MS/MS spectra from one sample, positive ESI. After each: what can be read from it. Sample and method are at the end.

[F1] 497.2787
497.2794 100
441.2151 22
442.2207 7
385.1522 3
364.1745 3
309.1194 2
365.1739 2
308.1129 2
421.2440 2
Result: [M+Na]+ of C28H43O4P; best candidate, uncertain: bis(2,4-ditert-butylphenyl) hydrogen phosphate, CC(C)(C)c1ccc(OP(=O)(O)Oc2ccc(C(C)(C)C)cc2C(C)(C)C)c(C(C)(C)C)c1. Another ion of the same compound would help confirm this. RT = 496 s.
Assigned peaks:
- 497.2794: C28H43NaO4P+ (precursor)
- 441.2151: C24H35NaO4P+ (C4H8 lost)

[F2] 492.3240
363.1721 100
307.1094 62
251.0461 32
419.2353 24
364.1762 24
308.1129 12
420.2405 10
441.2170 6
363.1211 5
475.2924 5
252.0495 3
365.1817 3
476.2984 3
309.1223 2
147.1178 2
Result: [M+NH4]+ of C28H43O4P; best candidate, uncertain: bis(2,4-ditert-butylphenyl) hydrogen phosphate, CC(C)(C)c1ccc(OP(=O)(O)Oc2ccc(C(C)(C)C)cc2C(C)(C)C)c(C(C)(C)C)c1. RT = 496 s.
Chance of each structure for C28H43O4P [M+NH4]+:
- bis(2,4-ditert-butylphenyl) hydrogen phosphate, CC(C)(C)c1ccc(OP(=O)(O)Oc2ccc(C(C)(C)C)cc2C(C)(C)C)c(C(C)(C)C)c1: 0.63
- bis(2,6-ditert-butylphenyl) hydrogen phosphate, CC(C)(C)c1cccc(C(C)(C)C)c1OP(=O)(O)Oc1c(C(C)(C)C)cccc1C(C)(C)C: 0.04
- bis(3,5-ditert-butylphenyl) hydrogen phosphate, CC(C)(C)c1cc(OP(=O)(O)Oc2cc(C(C)(C)C)cc(C(C)(C)C)c2)cc(C(C)(C)C)c1: 0.03
- not listed: 0.30
Assigned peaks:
- 419.2353: C24H36O4P+ (C4H11N lost)
- 363.1721: C20H28O4P+ (C8H19N lost)
- 307.1094: C16H20O4P+ (C12H27N lost)
- 251.0461: C12H12O4P+

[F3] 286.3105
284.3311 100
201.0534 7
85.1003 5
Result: Composition C18H40NO+; not identified further. This scan alone may not settle the call. Some main peaks are unassigned, so the spectrum may be mixed. RT = 499 s

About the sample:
Source given for the study: food metagenome
Mass spectrometer: maXis
Method: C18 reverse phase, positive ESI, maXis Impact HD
Extract: ethanol-water
Material: beverage
Dataset: GFOP - Food - Plate1-26;28
Accession: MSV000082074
